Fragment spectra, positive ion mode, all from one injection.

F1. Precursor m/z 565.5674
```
(282.2783,1000) "C18H36NO+"
(310.3101,806) "C20H40NO+"
(311.3135,207)
(283.2825,207)
(327.3366,196) "C20H43N2O+"
(299.3051,179) "C18H39N2O+"
(281.2960,152)
(309.3293,125)
(565.5664,74) "precursor"
(300.3094,62)
(328.3398,54)
(310.2587,41)
```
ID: [M+H]+ of C36H72N2O2; probably N-[2-(hexadecanoylamino)ethyl]octadecanamide, CCCCCCCCCCCCCCCCCC(=O)NCCNC(=O)CCCCCCCCCCCCCCC or a near isomer. Likely class: Fatty Acyls. RT 9.6 min.
Possible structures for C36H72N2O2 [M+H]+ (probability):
- 0.73 N-[2-(hexadecanoylamino)ethyl]octadecanamide, CCCCCCCCCCCCCCCCCC(=O)NCCNC(=O)CCCCCCCCCCCCCCC
- 0.27 other

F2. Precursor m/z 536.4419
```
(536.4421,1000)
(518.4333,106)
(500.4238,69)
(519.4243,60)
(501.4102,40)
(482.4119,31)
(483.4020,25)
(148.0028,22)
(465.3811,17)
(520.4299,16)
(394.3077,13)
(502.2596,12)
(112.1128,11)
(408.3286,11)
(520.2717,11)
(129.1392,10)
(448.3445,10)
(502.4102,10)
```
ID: Composition C31H58N3O4+; not identified further. A better scan would help confirm this. RT 4.0 min.

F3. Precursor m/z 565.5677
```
(310.3094,1000) "C20H40NO+"
(282.2785,920) "C18H36NO+"
(299.3057,288) "C18H39N2O+"
(283.2820,247)
(327.3368,241) "C20H43N2O+"
(281.2934,231) "C18H37N2+"
(311.3136,218)
(309.3270,167)
(328.3407,82)
(565.5685,62) "precursor"
```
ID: [M+H]+ of C36H72N2O2; probably N-[2-(hexadecanoylamino)ethyl]octadecanamide, CCCCCCCCCCCCCCCCCC(=O)NCCNC(=O)CCCCCCCCCCCCCCC or a near isomer. RT 9.6 min.
Possible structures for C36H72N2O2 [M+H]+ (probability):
- 0.73 N-[2-(hexadecanoylamino)ethyl]octadecanamide, CCCCCCCCCCCCCCCCCC(=O)NCCNC(=O)CCCCCCCCCCCCCCC
- 0.27 other

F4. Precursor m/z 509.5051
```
(254.2470,1000) "C16H32NO+"
(282.2791,961) "C18H36NO+"
(283.2798,207)
(299.3073,191)
(253.2656,159)
(255.2506,152)
(271.2742,149) "C16H35N2O+"
(310.3102,120) "C20H40NO+"
(281.2951,114) "C18H37N2+"
(226.2167,112) "C14H28NO+"
(243.2403,61) "C14H31N2O+"
(300.3055,60)
(509.5047,60) "precursor"
(225.2332,42)
```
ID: [M+H]+ of C32H64N2O2; a weak lead is N-[2-(tetradecanoylamino)ethyl]hexadecanamide, CCCCCCCCCCCCCCCC(=O)NCCNC(=O)CCCCCCCCCCCCC or something close to it. RT 10.6 min.
Possible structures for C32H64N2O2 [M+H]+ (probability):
- 0.50 N-[2-(tetradecanoylamino)ethyl]hexadecanamide, CCCCCCCCCCCCCCCC(=O)NCCNC(=O)CCCCCCCCCCCCC
- 0.50 other

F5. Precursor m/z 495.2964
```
(495.2955,1000) "precursor"
(466.2718,291)
(155.1170,154) "C8H15N2O+"
(478.2645,125) "C28H36N3O4+"
(467.2720,123) "C27H37N3O4+•"
(350.1741,115) "C22H24NO3+"
(225.0906,101) "C15H13O2+"
(421.2133,98)
(129.1374,88) "C7H17N2+"
(112.1125,86) "C7H14N+"
(452.2520,77) "C26H34N3O4+"
(86.0976,73)
(271.0942,72) "C16H15O4+"
(213.0908,63) "C14H13O2+"
(479.2731,55) "C28H37N3O4+•"
(84.0805,54) "C5H10N+"
(147.1106,53)
(136.0749,49) "C8H10NO+"
```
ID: Likely formula C28H38N4O4 ([M+H]+, ion C28H39N4O4+). RT 2.9 min.
Possible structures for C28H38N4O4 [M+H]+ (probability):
- 0.14 O=C1CC2NCCCNCCCCN(CCCN1)C(=O)CCc1ccc(O)c(c1)Oc1ccc2cc1 (in silico)
- 0.03 O=C1CC2NCCCNCCCCN(CCCN1)C(=O)C(Cc1ccc(O)cc1)c1cc2ccc1O (in silico)
- 0.83 other

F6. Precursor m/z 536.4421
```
(536.4415,1000) "precursor"
(519.4189,289)
(448.3422,276) "C27H46NO4+"
(449.3446,122)
(520.4147,75)
(465.3676,28) "C27H49N2O4+"
(518.4333,26)
(84.0797,21) "C5H10N+"
(72.0816,18)
(466.3712,18)
(130.0841,17)
(450.3489,17)
(156.0773,16)
(430.3299,16)
(410.1772,15)
(251.1396,14)
```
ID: Likely formula C31H57N3O4 ([M+H]+, ion C31H58N3O4+). Likely class: Steroids and steroid derivatives. RT 3.6 min.
Possible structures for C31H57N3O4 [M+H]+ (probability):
- 0.13 CC(CCC(=O)NCCCNCCCCN)C1CCC2C3C(O)C(O)C4CC(O)CCC4(C)C3CCC12C (in silico)
- 0.03 Spermidine-CA, CC(CCC(=O)NCCCNCCCCN)C1CCC2C3C(O)CC4CC(O)CCC4(C)C3CC(O)C12C (in silico)
- 0.84 other

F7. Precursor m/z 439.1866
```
(201.0536,1000) "C12H9O3+"
(323.0911,849) "C19H15O5+"
(256.0589,725) "C14H10NO4+"
(422.1608,482)
(439.1841,424) "precursor"
(298.1057,214) "C17H16NO4+"
(202.0563,205)
(257.0636,188)
(291.0645,164) "C18H11O4+"
(423.1665,148)
(394.1598,120) "C23H24NO5+"
(132.0675,107) "C8H8N2+•"
(324.0967,84)
(201.1126,62)
(309.1092,62) "C19H17O4+"
(244.0605,60) "C13H10NO4+"
(169.0965,59) "C8H13N2O2+"
(84.0817,57)
```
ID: Likely formula C24H26N2O6 ([M+H]+, ion C24H27N2O6+). RT 3.3 min.

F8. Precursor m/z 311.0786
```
(156.0756,1000) "C6H10N3O2+ (*Nc1cc(OC)nc(OC)n1)"
(156.0102,390) "C6H6NO2S+ (*S(=O)(=O)c1ccc(N)cc1)"
(108.0437,325) "C6H6NO+"
(311.0788,237) "precursor"
(245.1019,139) "C12H13N4O2+"
(92.0491,131) "C6H6N+ (*c1ccc(N)cc1)"
(218.0221,115) "C6H8N3O4S+ (*S(=O)(=O)Nc1cc(OC)nc(OC)n1)"
(154.0606,90) "C6H8N3O2+ (*Nc1cc(OC)nc(OC)n1)"
(157.0777,87)
(155.0674,76)
(173.0567,64)
(230.0780,41)
```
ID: [M+H]+ of C12H14N4O4S, probably Sulfadimethoxine, COc1cc(NS(=O)(=O)c2ccc(N)cc2)nc(OC)n1. RT 3.9 min.
Possible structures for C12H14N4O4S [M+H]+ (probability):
- 0.79 Sulfadimethoxine, COc1cc(NS(=O)(=O)c2ccc(N)cc2)nc(OC)n1
- 0.09 sulphamoprine, COc1cc(OC)nc(NS(=O)(=O)c2ccc(N)cc2)n1
- 0.05 Sulfadoxine, COc1ncnc(NS(=O)(=O)c2ccc(N)cc2)c1OC
- 0.07 other

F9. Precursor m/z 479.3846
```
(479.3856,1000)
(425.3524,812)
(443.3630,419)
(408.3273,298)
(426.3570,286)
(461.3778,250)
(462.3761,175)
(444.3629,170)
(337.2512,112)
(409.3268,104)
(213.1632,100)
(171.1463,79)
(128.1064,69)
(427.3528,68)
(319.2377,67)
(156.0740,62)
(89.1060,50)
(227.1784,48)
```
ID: Precursor loses 2 H2O to 443.3630, 3 H2O to 425.3524. Low-mass fragments fit 89.1060 C4H13N2+. RT 4.3 min.

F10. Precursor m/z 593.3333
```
(343.1647,1000) "C19H23N2O4+"
(344.1710,649) "C19H24N2O4+•"
(593.3317,168) "precursor"
(591.3168,140)
(345.1752,133)
(468.2478,99)
(469.2552,75) "C28H37O6+"
(466.2328,51)
(467.2393,49) "C28H35O6+"
(470.2626,41) "C26H36N3O5+"
```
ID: Likely formula C33H44N4O6 ([M+H]+, ion C33H45N4O6+). RT 4.1 min.
Possible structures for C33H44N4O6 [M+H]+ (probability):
- 0.12 CCC1=C(C)C(=O)NC1CC1=NC(=Cc2[nH]c(CC3NC(=O)C(CC)C3C)c(C)c2CCC(=O)O)C(CCC(=O)O)=C1C (in silico)
- 0.04 CCC=C(C)C(Cc1[nH]c(C=C2N=C(CC3NC(=O)C(C)=C3CC)C(C)=C2CCC(=O)O)c(CCC(=O)O)c1C)NC=O
- 0.84 other

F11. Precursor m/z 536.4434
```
(536.4425,1000) "precursor"
(448.3428,460) "C27H46NO4+"
(519.4194,300)
(449.3469,141)
(465.3695,134)
(520.4175,122) "C31H56N2O4+•"
(450.3530,59)
(213.1611,46) "C16H21+"
(518.4349,40)
(140.0675,38)
(143.1187,38)
(430.3278,38)
(72.0825,38)
(110.0689,38)
```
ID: Likely formula C31H57N3O4 ([M+H]+, ion C31H58N3O4+). RT 3.7 min.
Possible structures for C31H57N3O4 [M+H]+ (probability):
- 0.13 CC(CCC(=O)NCCCNCCCCN)C1CCC2C3C(O)C(O)C4CC(O)CCC4(C)C3CCC12C (in silico)
- 0.03 Spermidine-CA, CC(CCC(=O)NCCCNCCCCN)C1CCC2C3C(O)CC4CC(O)CCC4(C)C3CC(O)C12C (in silico)
- 0.84 other

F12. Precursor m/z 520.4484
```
(520.4477,1000) "precursor"
(503.4192,125) "C31H55N2O3+"
(502.4442,121)
(518.2844,106)
(518.4295,92)
(446.3583,74) "C28H48NO3+"
(84.0804,71) "C5H10N+"
(504.4292,69) "C31H56N2O3+•"
(432.3461,63) "C27H46NO3+"
(448.3491,55) "C26H46N3O3+"
(135.1161,50) "C10H15+"
```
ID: Best ion formula, uncertain: C31H58N3O3+. RT 4.0 min.

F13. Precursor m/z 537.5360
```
(282.2784,1000) "C18H36NO+"
(283.2815,188)
(281.2955,179) "C18H37N2+"
(299.3047,176) "C18H39N2O+"
(300.3062,48)
```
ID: [M+H]+ of C34H68N2O2; a weak lead is N-[2-(hexadecanoylamino)ethyl]hexadecanamide, CCCCCCCCCCCCCCCC(=O)NCCNC(=O)CCCCCCCCCCCCCCC or something close to it. RT 11.4 min.
Possible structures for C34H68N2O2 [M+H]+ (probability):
- 0.68 N-[2-(hexadecanoylamino)ethyl]hexadecanamide, CCCCCCCCCCCCCCCC(=O)NCCNC(=O)CCCCCCCCCCCCCCC
- 0.32 other

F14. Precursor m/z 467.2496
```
(467.2495,1000) "precursor"
(362.2066,229) "C19H28N3O4+"
(318.2168,144) "C18H28N3O2+"
(425.2370,132) "C20H33N4O6+"
(363.2123,73)
(423.2603,69) "C21H35N4O5+"
(191.1155,61) "C11H15N2O+"
(426.2488,42)
(252.1705,42)
(379.2701,41) "C20H35N4O3+"
(296.1589,41) "C14H22N3O4+"
(380.2190,38)
(84.0820,28)
(320.2307,25) "C18H30N3O2+"
(424.2681,24)
(449.2401,24) "C22H33N4O6+"
(336.2293,22)
(130.0849,22) "C6H12NO2+"
```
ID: Best ion formula, uncertain: C22H35N4O7+. RT 2.6 min.
Possible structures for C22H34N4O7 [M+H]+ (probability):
- 0.23 CC(=O)NC(CCCCN=c1ccn(CCCCC(NC(C)=O)C(=O)O)c(C)c1O)C(=O)O
- 0.77 other

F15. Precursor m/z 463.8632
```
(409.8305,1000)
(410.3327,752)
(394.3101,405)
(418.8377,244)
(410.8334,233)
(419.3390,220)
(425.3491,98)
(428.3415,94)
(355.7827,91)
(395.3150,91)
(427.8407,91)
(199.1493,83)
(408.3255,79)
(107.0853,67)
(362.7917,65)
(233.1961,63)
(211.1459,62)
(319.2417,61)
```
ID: Precursor loses CH3NO to 418.8377, 3 H2O to 409.8305. Low-mass fragments fit 107.0853 C8H11+. RT 5.5 min.

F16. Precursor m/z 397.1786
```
(234.1476,1000) "C14H20NO2+"
(192.1373,247) "C12H18NO+"
(235.1518,156)
(216.1379,152) "C14H18NO+"
(176.1052,147) "C11H14NO+"
(148.0742,102) "C9H10NO+"
(217.1425,46)
(177.1084,41)
```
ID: Best ion formula, uncertain: C19H29N2O5S+. RT 3.7 min.

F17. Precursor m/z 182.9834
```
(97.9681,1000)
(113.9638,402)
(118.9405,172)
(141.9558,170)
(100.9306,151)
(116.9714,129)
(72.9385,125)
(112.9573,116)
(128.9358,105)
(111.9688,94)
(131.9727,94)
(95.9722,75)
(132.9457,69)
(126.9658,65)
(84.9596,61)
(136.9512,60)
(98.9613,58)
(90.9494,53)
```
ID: Reads as inorganic or metal-containing ion. RT 12.4 min.

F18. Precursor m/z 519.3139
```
(519.3141,1000) "precursor"
(461.3087,143)
(462.3120,55)
(184.0721,25) "C9H12O4+•"
(431.2359,8)
(449.2561,7)
(463.3232,7)
(432.2492,7)
```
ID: [M+Na]+ of C24H48O10; best candidate, uncertain: CCCCCCCCOCCOCCOCCOCCOCCOCCOCCOCC(=O)O. RT 5.9 min.
Possible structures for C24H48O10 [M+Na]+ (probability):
- 0.58 CCCCCCCCOCCOCCOCCOCCOCCOCCOCCOCC(=O)O
- 0.42 other

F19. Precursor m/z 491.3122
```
(473.2993,1000) "C27H41N2O5+"
(255.1696,729) "C13H23N2O3+"
(84.0808,371) "C5H10N+"
(128.0699,327) "C6H10NO2+"
(183.1841,323) "C11H23N2+"
(474.2998,300)
(327.1948,280) "C21H27O3+"
(130.0834,268)
(405.2351,267) "C22H33N2O5+"
(173.1319,189) "C13H17+"
(256.1690,182) "C17H22NO+"
(166.1562,173)
(128.1079,171)
(404.2262,168) "C22H32N2O5+•"
(367.1895,167)
(428.2817,158)
(342.2027,137) "C21H28NO3+"
(491.3126,135) "precursor"
```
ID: Best ion formula, uncertain: C27H43N2O6+. RT 4.9 min.

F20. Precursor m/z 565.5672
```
(310.3103,1000) "C20H40NO+"
(282.2785,930) "C18H36NO+"
(299.3048,255) "C18H39N2O+"
(311.3135,214)
(283.2812,196)
(281.2926,194) "C18H37N2+"
(327.3360,193) "C20H43N2O+"
(309.3248,159) "C20H41N2+"
(565.5703,64)
(300.3069,57)
(328.3382,49)
```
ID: [M+H]+ of C36H72N2O2; probably N-[2-(hexadecanoylamino)ethyl]octadecanamide, CCCCCCCCCCCCCCCCCC(=O)NCCNC(=O)CCCCCCCCCCCCCCC or a near isomer. RT 9.7 min.
Possible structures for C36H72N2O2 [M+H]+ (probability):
- 0.73 N-[2-(hexadecanoylamino)ethyl]octadecanamide, CCCCCCCCCCCCCCCCCC(=O)NCCNC(=O)CCCCCCCCCCCCCCC
- 0.27 other

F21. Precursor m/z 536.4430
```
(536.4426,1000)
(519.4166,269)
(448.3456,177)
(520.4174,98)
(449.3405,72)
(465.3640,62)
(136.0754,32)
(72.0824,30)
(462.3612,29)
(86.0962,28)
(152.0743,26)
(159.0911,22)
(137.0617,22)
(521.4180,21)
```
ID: Precursor loses NH3 to 519.4166. Low-mass fragments fit 136.0754 C8H10NO+, 86.0962 C5H12N+. RT 3.6 min.

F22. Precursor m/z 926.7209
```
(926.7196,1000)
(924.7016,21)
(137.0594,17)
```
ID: Best ion formula, uncertain: C60H96NO6+. A better scan would help confirm this. RT 5.1 min.

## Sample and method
Organism or sample type: Mus musculus
Mass spectrometer: maXis
Preparation in this study: Extraction with 50% MeOH containing sulfamethazine, resuspended in 50% MeOH; C18 reversed-phase UHPLC, Bruker maXis Impact, positive mode LC-MS/MS.
Time: post-injection day 5
Treatment: control (no stimulation)
Extract: 50% methanol
Method: C18 UHPLC maXis positive
Latitude and longitude as deposited: 34.15 N, 118.14 W
Genotype: ChAT-Cre
Material: fecal pellet
Project: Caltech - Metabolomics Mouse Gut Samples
Keywords: mouse, fecal, cecum
